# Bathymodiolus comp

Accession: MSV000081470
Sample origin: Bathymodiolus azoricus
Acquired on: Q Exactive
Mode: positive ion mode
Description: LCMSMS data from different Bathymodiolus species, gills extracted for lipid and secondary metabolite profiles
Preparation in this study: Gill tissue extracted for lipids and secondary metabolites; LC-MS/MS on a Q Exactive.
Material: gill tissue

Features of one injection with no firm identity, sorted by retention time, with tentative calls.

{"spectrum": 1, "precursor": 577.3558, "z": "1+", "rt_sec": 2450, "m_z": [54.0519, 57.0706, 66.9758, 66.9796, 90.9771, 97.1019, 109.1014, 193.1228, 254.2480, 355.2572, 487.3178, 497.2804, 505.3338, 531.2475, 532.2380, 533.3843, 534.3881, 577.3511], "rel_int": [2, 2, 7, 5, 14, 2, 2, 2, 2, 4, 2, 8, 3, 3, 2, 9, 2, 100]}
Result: Low-mass fragments fit 109.1014 C8H13+, 97.1019 C7H13+, 57.0706 C4H9+.

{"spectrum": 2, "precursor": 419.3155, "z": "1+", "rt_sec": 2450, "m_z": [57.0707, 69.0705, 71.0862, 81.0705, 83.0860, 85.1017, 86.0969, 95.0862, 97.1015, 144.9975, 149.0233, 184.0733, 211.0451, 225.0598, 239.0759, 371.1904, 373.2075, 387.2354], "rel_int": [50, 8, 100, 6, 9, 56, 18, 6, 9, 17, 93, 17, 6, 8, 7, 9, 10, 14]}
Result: Low-mass fragments fit 97.1015 C7H13+, 95.0862 C7H11+, 86.0969 C5H12N+, 85.1017 C6H13+, 83.0860 C6H11+, 81.0705 C6H9+, 71.0862 C5H11+, 69.0705 C5H9+.

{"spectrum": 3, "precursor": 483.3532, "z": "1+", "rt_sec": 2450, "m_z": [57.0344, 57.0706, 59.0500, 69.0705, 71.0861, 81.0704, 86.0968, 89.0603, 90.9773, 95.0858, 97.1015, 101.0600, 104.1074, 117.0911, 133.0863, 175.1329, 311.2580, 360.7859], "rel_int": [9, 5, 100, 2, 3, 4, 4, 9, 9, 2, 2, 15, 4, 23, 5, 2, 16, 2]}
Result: Likely PPG (8), CC(O)COC(C)COC(C)COC(C)COC(C)COC(C)COC(C)COC(C)CO or a close isomer (C24H50O9, [M+H]+). Likely class: Organooxygen compounds. Estimated probability 0.81.
Fragment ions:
  133.0863 = C6H13O3+
  117.0911 = C6H13O2+
  101.0600 = C5H9O2+
  89.0603 = C4H9O2+
  81.0704 = C6H9+
  59.0500 = C3H7O+
  57.0706 = C4H9+
  57.0344 = C3H5O+
Possible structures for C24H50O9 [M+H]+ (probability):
  PPG (8), CC(O)COC(C)COC(C)COC(C)COC(C)COC(C)COC(C)COC(C)CO, p=23%
  CC(O)COC(C)COC(C)COC(C)COCC(C)OCC(C)OCC(C)OCC(C)O, p=13%
  not listed, p=64%

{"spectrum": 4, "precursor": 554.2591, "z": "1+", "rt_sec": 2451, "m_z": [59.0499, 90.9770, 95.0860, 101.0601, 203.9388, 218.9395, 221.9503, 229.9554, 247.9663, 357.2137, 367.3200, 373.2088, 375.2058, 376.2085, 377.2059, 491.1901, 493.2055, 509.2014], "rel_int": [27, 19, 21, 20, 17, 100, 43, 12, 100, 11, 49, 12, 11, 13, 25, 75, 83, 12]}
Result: Low-mass fragments fit 101.0601 C5H9O2+, 95.0860 C7H11+, 59.0499 C3H7O+.

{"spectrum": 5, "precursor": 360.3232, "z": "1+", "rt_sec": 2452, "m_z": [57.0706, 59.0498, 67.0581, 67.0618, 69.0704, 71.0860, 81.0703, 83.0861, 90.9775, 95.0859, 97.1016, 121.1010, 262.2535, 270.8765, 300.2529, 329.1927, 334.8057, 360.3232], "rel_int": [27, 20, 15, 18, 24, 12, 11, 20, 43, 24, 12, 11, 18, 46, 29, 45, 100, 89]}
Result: Best ion formula, uncertain: C22H43NNaO+. This ion alone may not settle the call.

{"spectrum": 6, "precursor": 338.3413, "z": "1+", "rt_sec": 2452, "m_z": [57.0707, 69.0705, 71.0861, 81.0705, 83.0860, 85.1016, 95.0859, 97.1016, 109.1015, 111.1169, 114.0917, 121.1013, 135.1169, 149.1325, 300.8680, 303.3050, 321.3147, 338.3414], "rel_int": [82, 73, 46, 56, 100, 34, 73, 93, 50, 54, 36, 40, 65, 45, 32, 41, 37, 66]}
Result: C22H44NO+; most likely C22H43NO as [M+H]+. No structure assigned. Likely class: Fatty Acyls. Estimated probability 0.93.
Fragment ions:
  338.3414 = precursor
  303.3050 = C22H39+ (H2O + NH3 lost)
  149.1325 = C11H17+
  135.1169 = C10H15+
  121.1013 = C9H13+
  114.0917 = C6H12NO+
  111.1169 = C8H15+
  109.1015 = C8H13+
  97.1016 = C7H13+
  95.0859 = C7H11+
  85.1016 = C6H13+
  83.0860 = C6H11+
  81.0705 = C6H9+
  71.0861 = C5H11+
  69.0705 = C5H9+
  57.0707 = C4H9+

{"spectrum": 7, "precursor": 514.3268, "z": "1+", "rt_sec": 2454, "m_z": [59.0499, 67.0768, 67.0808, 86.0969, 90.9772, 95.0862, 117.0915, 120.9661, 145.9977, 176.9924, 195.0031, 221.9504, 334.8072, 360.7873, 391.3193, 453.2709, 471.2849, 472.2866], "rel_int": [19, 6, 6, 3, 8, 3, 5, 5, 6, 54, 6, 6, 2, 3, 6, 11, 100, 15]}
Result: Tentatively the lipid LPE O-20:2 (C25H50NO6P, [M+Na]+). Estimated probability 0.70.
Fragment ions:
  471.2849 = C23H45NaO6P+ (C2H5N lost)
  391.3193 = C23H44NaO3+
  195.0031 = C3H9NaO6P+
  176.9924 = C3H7NaO5P+
  145.9977 = C2H6NNaO3P+
  117.0915 = C6H13O2+
  59.0499 = C3H7O+

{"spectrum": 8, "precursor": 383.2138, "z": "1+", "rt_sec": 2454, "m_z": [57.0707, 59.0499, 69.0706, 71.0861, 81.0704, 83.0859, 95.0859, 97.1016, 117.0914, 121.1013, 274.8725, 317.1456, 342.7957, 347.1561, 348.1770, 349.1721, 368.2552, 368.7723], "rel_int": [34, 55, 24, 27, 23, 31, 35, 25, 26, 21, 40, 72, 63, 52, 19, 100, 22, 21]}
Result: Precursor loses H2O + NH3 to 348.1770. Low-mass fragments fit 121.1013 C9H13+, 117.0914 C6H13O2+, 97.1016 C7H13+, 95.0859 C7H11+, 83.0859 C6H11+, 81.0704 C6H9+, 71.0861 C5H11+, 69.0706 C5H9+, 59.0499 C3H7O+.

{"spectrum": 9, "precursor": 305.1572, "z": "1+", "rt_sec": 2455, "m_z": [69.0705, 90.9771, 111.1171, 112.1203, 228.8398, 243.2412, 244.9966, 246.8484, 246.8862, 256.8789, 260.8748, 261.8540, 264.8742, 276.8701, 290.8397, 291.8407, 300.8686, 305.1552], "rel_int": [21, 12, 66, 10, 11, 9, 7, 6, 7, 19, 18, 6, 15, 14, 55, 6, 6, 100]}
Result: Low-mass fragments fit 111.1171 C8H15+, 69.0705 C5H9+.

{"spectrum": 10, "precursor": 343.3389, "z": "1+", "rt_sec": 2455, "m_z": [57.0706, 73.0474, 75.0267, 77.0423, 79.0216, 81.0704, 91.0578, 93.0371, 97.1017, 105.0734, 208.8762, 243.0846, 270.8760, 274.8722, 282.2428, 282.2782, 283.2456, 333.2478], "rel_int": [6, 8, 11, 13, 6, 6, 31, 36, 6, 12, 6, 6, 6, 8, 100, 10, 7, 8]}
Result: Low-mass fragments fit 97.1017 C7H13+, 81.0704 C6H9+, 57.0706 C4H9+.

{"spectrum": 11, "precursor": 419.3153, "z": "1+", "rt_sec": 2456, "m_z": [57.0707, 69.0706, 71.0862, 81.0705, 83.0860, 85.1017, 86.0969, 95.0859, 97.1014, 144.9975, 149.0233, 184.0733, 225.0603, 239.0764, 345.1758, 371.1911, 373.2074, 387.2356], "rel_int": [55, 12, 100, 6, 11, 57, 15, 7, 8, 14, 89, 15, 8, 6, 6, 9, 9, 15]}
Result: Low-mass fragments fit 97.1014 C7H13+, 95.0859 C7H11+, 86.0969 C5H12N+, 85.1017 C6H13+, 83.0860 C6H11+, 81.0705 C6H9+, 71.0862 C5H11+, 69.0706 C5H9+.

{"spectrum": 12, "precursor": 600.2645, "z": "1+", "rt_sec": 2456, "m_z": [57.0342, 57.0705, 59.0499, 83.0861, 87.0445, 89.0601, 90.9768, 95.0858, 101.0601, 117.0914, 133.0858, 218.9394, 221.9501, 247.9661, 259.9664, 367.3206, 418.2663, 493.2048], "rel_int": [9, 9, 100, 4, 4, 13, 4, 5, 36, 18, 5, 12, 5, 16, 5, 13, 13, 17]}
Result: Low-mass fragments fit 117.0914 C6H13O2+, 101.0601 C5H9O2+, 89.0601 C4H9O2+, 59.0499 C3H7O+, 57.0705 C4H9+, 57.0342 C3H5O+.

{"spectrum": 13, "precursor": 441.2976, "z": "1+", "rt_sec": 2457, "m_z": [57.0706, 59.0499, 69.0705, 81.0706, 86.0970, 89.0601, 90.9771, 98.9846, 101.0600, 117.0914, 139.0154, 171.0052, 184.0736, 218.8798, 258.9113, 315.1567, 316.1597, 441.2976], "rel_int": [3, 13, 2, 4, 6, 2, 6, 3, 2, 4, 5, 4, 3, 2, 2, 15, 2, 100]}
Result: Low-mass fragments fit 117.0914 C6H13O2+, 101.0600 C5H9O2+, 89.0601 C4H9O2+, 86.0970 C5H12N+, 81.0706 C6H9+, 69.0705 C5H9+, 59.0499 C3H7O+, 57.0706 C4H9+.

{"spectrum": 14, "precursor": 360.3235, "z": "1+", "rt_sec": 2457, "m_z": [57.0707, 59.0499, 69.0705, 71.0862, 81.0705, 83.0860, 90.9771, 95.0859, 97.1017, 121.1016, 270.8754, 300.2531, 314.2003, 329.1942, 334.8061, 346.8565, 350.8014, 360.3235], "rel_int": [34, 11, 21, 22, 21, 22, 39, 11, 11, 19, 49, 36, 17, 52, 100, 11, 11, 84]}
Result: Ion formula C22H43NNaO+; adduct and structure open. This ion alone may not settle the call.

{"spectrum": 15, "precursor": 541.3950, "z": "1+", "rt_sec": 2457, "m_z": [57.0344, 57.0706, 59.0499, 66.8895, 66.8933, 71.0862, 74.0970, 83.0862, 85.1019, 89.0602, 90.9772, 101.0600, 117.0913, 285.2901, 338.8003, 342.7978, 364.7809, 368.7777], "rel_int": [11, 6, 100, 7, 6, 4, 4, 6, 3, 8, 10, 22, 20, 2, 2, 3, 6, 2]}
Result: [M+H]+ of C27H56O10; best candidate, uncertain: PPG (9), CC(O)COC(C)COC(C)COC(C)COC(C)COC(C)COC(C)COC(C)COC(C)CO. Likely class: Organooxygen compounds. Estimated probability 0.62.
Fragment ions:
  117.0913 = C6H13O2+
  101.0600 = C5H9O2+
  89.0602 = C4H9O2+
  83.0862 = C6H11+
  59.0499 = C3H7O+
  57.0706 = C4H9+
  57.0344 = C3H5O+
Possible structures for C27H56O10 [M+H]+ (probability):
  PPG (9), CC(O)COC(C)COC(C)COC(C)COC(C)COC(C)COC(C)COC(C)COC(C)CO, p=62%
  not listed, p=38%

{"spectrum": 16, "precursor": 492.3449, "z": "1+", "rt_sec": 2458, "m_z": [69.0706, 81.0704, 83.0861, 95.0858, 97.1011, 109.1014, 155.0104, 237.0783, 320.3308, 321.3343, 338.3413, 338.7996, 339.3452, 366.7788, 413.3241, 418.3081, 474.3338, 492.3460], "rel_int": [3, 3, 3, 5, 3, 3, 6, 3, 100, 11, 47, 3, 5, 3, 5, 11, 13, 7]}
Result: Probably LPE O-20:2, C25H50NO6P, as [M+H]+. Estimated probability 0.85.
Fragment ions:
  492.3460 = precursor
  418.3081 = C22H45NO4P+ (C3H6O2 lost)
  320.3308 = C22H42N+
  155.0104 = C3H8O5P+
  95.0858 = C7H11+

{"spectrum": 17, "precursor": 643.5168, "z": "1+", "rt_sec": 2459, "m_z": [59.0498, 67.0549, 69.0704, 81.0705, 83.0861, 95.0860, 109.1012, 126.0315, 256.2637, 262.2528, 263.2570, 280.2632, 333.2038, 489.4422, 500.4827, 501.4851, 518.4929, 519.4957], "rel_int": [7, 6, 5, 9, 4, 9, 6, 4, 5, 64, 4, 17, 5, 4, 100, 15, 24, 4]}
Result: [M+H]+ of C36H71N2O5P; a weak lead is CCCCCCCCCC=CCCC=CC(O)C(COP(=O)(O)CCN)NC(=O)CCCCCCCCCCCCCCC or something close to it. Likely class: Sphingolipids. Estimated probability 0.52.
Fragment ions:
  518.4929 = C34H64NO2+
  500.4827 = C34H62NO+
  280.2632 = C18H34NO+
  262.2528 = C18H32N+
  256.2637 = C16H34NO+
  109.1012 = C8H13+
  95.0860 = C7H11+
  83.0861 = C6H11+
  81.0705 = C6H9+
  69.0704 = C5H9+
  67.0549 = C5H7+
  59.0498 = C3H7O+
Possible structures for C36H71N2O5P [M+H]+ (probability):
  CCCCCCCCCC=CCCC=CC(O)C(COP(=O)(O)CCN)NC(=O)CCCCCCCCCCCCCCC, p=38%
  not listed, p=62%

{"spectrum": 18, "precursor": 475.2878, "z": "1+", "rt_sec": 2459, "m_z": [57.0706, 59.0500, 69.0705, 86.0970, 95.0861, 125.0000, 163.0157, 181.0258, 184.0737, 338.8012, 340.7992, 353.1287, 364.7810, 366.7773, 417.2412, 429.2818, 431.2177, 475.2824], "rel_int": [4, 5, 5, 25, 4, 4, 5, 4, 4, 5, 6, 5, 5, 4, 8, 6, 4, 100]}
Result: Low-mass fragments fit 95.0861 C7H11+, 86.0970 C5H12N+, 69.0705 C5H9+, 57.0706 C4H9+.

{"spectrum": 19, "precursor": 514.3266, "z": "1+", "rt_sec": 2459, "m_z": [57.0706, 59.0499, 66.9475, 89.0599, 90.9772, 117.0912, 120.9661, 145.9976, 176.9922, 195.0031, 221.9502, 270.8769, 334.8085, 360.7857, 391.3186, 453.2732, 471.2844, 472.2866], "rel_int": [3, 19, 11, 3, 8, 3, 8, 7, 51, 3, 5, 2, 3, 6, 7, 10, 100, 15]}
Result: Tentatively the lipid LPE O-20:2 (C25H50NO6P, [M+Na]+). Estimated probability 0.70.
Fragment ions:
  471.2844 = C23H45NaO6P+ (C2H5N lost)
  391.3186 = C23H44NaO3+
  176.9922 = C3H7NaO5P+
  145.9976 = C2H6NNaO3P+
  59.0499 = C3H7O+

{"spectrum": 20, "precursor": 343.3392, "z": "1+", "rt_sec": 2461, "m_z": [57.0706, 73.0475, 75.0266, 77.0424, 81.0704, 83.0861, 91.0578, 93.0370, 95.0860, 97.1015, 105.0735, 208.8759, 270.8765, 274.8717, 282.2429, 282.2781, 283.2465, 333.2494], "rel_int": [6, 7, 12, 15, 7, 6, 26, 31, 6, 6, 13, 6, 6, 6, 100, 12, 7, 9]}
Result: Low-mass fragments fit 97.1015 C7H13+, 95.0860 C7H11+, 83.0861 C6H11+, 81.0704 C6H9+, 57.0706 C4H9+.

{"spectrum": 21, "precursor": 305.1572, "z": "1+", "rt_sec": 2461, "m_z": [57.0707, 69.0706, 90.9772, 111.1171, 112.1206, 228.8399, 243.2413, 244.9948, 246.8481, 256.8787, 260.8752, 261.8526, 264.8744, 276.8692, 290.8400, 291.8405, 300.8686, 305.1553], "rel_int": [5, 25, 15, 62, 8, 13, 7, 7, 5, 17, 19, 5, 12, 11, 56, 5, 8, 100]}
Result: Low-mass fragments fit 111.1171 C8H15+, 69.0706 C5H9+.

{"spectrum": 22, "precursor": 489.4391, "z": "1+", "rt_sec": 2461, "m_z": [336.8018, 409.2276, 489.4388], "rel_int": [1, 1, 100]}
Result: Ion formula C29H58N2NaO2+; adduct and structure open. This ion alone may not settle the call.

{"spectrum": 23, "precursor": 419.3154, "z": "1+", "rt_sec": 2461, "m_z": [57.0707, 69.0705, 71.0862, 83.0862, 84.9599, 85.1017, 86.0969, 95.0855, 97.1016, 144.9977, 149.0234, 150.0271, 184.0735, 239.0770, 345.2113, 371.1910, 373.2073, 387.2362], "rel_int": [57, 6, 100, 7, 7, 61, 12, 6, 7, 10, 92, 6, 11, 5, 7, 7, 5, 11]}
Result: Low-mass fragments fit 97.1016 C7H13+, 95.0855 C7H11+, 86.0969 C5H12N+, 85.1017 C6H13+, 83.0862 C6H11+, 71.0862 C5H11+, 69.0705 C5H9+.

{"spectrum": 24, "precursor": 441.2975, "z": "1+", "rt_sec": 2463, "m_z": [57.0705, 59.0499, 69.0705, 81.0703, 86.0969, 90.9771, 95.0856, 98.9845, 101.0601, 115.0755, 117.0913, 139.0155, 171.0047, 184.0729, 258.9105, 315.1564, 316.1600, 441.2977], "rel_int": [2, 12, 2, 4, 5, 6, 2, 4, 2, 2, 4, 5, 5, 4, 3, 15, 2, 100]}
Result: Low-mass fragments fit 117.0913 C6H13O2+, 115.0755 C6H11O2+, 101.0601 C5H9O2+, 95.0856 C7H11+, 86.0969 C5H12N+, 81.0703 C6H9+, 69.0705 C5H9+, 59.0499 C3H7O+, 57.0705 C4H9+.

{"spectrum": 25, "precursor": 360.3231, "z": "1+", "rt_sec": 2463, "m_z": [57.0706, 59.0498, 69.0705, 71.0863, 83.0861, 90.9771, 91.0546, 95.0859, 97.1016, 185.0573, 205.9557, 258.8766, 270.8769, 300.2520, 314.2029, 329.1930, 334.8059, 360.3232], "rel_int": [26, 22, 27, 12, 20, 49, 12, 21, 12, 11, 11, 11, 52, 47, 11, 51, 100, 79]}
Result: Ion formula C22H43NNaO+; adduct and structure open. This ion alone may not settle the call.
